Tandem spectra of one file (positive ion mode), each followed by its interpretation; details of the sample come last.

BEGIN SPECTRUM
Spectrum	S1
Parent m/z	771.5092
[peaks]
771.5094 = 164 [C40H77NaO10P+ precursor] | 603.5295 = 283 | 599.4947 = 40 | 578.5201 = 76 | 577.5155 = 110 | 453.3708 = 34 | 443.3101 = 43 | 442.3069 = 46
441.3011 = 118 | 431.2744 = 37 | 425.3629 = 34 | 351.2451 = 33 | 339.2893 = 47 | 265.2502 = 80 | 250.9793 = 33 | 248.1782 = 32
245.1531 = 32 | 196.0043 = 45 | 195.0019 = 999 [C3H9NaO6P+] | 177.1618 = 32 | 162.9073 = 33 | 97.0984 = 34
END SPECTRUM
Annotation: Likely formula C40H77O10P ([M+Na]+, ion C40H77NaO10P+). Retention time: 174 s.

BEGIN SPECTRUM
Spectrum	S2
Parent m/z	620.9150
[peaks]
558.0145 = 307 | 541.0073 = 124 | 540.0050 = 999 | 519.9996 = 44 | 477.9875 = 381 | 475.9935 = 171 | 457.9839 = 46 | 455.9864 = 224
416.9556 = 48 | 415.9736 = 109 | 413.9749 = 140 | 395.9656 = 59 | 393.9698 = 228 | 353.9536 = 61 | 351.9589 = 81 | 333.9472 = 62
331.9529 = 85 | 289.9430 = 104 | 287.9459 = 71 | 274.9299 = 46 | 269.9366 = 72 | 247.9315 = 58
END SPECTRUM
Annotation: Likely inorganic or metal-containing ion. Retention time: 221 s.

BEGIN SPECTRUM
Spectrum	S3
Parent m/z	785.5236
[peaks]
785.5299 = 218 [C41H79NaO10P+ precursor] | 781.4028 = 60 | 697.0261 = 59 | 617.5491 = 114 | 613.5117 = 116 | 592.5383 = 129 | 591.5324 = 283 | 534.2534 = 60
489.3757 = 72 | 485.3561 = 66 | 456.3206 = 91 | 455.3135 = 69 [C22H48O7P+] | 455.2708 = 70 | 427.2444 = 64 | 383.1745 = 61 | 353.2526 = 59 [C17H37O7+]
284.8123 = 88 | 196.0016 = 75 | 195.0019 = 999 [C3H9NaO6P+] | 165.1661 = 77 | 137.1319 = 66 | 132.0998 = 63
END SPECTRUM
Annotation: Ion formula probably C41H79NaO10P+. Retention time: 1134 s.

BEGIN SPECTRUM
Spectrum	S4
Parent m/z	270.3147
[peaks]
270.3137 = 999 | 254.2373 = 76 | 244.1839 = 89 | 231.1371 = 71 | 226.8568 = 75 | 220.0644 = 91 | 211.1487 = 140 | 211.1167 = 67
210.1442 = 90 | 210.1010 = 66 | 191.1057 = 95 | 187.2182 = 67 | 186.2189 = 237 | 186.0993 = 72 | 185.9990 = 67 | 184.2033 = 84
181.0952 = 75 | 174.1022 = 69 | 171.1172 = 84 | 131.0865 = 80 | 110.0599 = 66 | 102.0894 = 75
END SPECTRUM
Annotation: Ion formula probably C18H40N+. Retention time: 855 s.

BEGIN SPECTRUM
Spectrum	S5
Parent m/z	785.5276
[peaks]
644.0015 = 82 | 631.5188 = 75 | 622.0472 = 78 | 617.5527 = 76 | 568.6708 = 76 | 546.7823 = 92 | 450.0908 = 76 | 425.7262 = 76
386.7866 = 79 | 271.2020 = 84 [C17H28NaO+] | 267.1126 = 73 | 265.2543 = 106 [C18H33O+] | 237.0038 = 76 | 219.2076 = 79 | 196.0044 = 120 | 195.0031 = 999
184.0715 = 81 | 176.9935 = 82 | 158.9629 = 178 | 149.1269 = 95 | 109.9622 = 81 | 109.1009 = 106 [C8H13+]
END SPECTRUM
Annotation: Ion formula probably C41H79NaO10P+. Retention time: 925 s.

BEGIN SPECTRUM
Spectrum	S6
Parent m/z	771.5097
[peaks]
604.5455 = 90 | 603.5319 = 224 | 603.3585 = 114 [C29H57NaO9P+] | 579.5227 = 111 | 577.5191 = 144 | 547.3428 = 96 | 533.3107 = 98 | 502.2453 = 100
466.9822 = 100 | 441.2142 = 96 | 427.1489 = 96 | 422.2987 = 90 | 376.3291 = 106 | 375.9205 = 114 | 375.0654 = 88 | 329.1811 = 90
196.0023 = 147 | 195.0026 = 999 [C3H9NaO6P+] | 184.0816 = 126 | 175.0368 = 111 | 167.0770 = 100 | 148.0553 = 119
END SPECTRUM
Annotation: Likely formula C40H77O10P ([M+Na]+, ion C40H77NaO10P+). This scan alone may not settle the call. Retention time: 386 s.

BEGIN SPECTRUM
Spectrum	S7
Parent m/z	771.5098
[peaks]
605.1523 = 104 | 603.5359 = 440 | 580.5431 = 95 | 579.5540 = 120 | 577.5294 = 253 | 489.2564 = 102 | 455.0201 = 102 | 450.8785 = 102
373.2702 = 128 | 357.2060 = 129 | 337.1093 = 93 | 324.2306 = 131 | 265.2580 = 120 | 258.8920 = 115 | 231.0645 = 93 | 195.0021 = 999 [C3H9NaO6P+]
168.0317 = 110 | 159.0016 = 99 | 158.9650 = 147 | 147.0535 = 95 | 141.1599 = 101 | 133.0849 = 104
END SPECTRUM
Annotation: Ion formula probably C40H77NaO10P+. This scan alone may not settle the call. Retention time: 209 s.

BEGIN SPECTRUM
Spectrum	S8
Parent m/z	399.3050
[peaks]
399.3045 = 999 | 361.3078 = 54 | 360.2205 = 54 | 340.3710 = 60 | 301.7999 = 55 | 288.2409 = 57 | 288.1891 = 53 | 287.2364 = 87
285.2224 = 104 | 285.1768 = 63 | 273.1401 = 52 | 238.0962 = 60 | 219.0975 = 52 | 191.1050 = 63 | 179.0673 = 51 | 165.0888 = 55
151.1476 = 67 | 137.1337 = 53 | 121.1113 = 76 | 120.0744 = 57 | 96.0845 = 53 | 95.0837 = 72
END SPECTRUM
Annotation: Ion formula probably C28H40Na+. Another ion of the same compound would help confirm this. Retention time: 172 s.

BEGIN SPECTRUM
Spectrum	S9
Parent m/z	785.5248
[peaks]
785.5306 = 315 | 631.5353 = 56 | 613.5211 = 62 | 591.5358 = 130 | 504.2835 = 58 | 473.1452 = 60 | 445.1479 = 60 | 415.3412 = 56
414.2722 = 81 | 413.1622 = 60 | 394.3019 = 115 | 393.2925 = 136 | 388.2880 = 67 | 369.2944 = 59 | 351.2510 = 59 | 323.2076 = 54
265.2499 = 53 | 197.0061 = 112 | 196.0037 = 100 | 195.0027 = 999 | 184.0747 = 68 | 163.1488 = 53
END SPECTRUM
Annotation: Fragments with one fitting formula: 163.1488 C12H19+. Retention time: 664 s.

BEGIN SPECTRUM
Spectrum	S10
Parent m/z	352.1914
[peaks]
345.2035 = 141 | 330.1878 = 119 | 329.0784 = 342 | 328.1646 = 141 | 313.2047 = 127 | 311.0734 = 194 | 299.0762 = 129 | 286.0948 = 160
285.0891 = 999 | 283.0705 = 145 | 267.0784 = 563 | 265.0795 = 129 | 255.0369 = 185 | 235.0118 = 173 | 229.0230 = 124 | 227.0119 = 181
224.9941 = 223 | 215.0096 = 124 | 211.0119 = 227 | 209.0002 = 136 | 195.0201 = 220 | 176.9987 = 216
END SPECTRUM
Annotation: Unassigned. Retention time: 296 s.

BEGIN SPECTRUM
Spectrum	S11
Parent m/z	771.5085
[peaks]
603.5305 = 410 | 601.4893 = 112 | 600.4962 = 208 | 578.5214 = 276 | 577.5128 = 133 | 531.3198 = 111 | 489.2466 = 128 | 469.3165 = 179
443.1438 = 117 | 441.2958 = 235 [C21H46O7P+] | 352.2486 = 109 | 346.0718 = 112 | 344.2291 = 145 | 339.2847 = 175 | 323.3214 = 129 | 265.2581 = 119
247.0555 = 133 | 196.0054 = 148 | 195.0020 = 999 [C3H9NaO6P+] | 189.0307 = 116 | 109.0991 = 124 | 95.0852 = 121 [C7H11+]
END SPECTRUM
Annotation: Ion formula probably C40H77NaO10P+. Retention time: 416 s.

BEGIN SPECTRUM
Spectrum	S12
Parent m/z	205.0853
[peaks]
189.0907 = 65 | 188.0995 = 63 | 174.0703 = 98 | 165.1145 = 65 | 164.1062 = 73 | 159.0589 = 86 | 151.0231 = 46 | 150.0266 = 144
149.0224 = 999 [C8H5O3+ (C4H8 lost)] | 148.0867 = 95 | 147.0942 = 71 | 133.0791 = 65 | 132.9736 = 71 | 132.0812 = 75 | 130.8982 = 41 | 122.0759 = 78
122.0275 = 83 | 121.0295 = 389 [C7H5O2+ (C5H8O lost)] | 119.0574 = 64 | 107.0876 = 61 | 107.0444 = 76
END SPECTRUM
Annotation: Ion formula probably C12H13O3+. Retention time: 155 s.

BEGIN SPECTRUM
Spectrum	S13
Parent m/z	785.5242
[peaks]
785.5295 = 239 [C41H79NaO10P+ precursor] | 655.3431 = 52 | 617.5478 = 61 | 613.5079 = 130 | 592.5368 = 55 | 591.5317 = 159 | 515.2697 = 51 [C24H45NaO8P+] | 510.3363 = 59
457.2655 = 54 [C22H43NaO6P+] | 442.3048 = 54 | 395.2358 = 53 | 381.3044 = 55 [C23H41O4+] | 327.2330 = 51 | 265.2585 = 67 | 260.2176 = 58 | 252.9676 = 49
248.9089 = 54 | 196.0032 = 60 | 195.0551 = 58 | 195.0033 = 999 | 176.9937 = 62 | 95.0858 = 64 [C7H11+]
END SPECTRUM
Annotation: Likely formula C41H79O10P ([M+Na]+, ion C41H79NaO10P+). Retention time: 893 s.

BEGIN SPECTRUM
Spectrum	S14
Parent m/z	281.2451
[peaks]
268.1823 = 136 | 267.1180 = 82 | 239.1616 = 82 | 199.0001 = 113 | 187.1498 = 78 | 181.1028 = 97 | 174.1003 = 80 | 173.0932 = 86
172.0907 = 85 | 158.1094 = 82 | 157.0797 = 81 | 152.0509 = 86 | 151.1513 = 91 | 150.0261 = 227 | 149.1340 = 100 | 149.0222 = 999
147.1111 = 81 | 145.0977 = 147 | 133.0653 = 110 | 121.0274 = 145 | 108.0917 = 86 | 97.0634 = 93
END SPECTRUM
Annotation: Not annotated. Retention time: 649 s.

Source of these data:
Acquired on: maXis
Sample metadata: run type: blank
Dataset: Cave Bacteria Metabolic Profiling
Keywords: Cave Bacteria
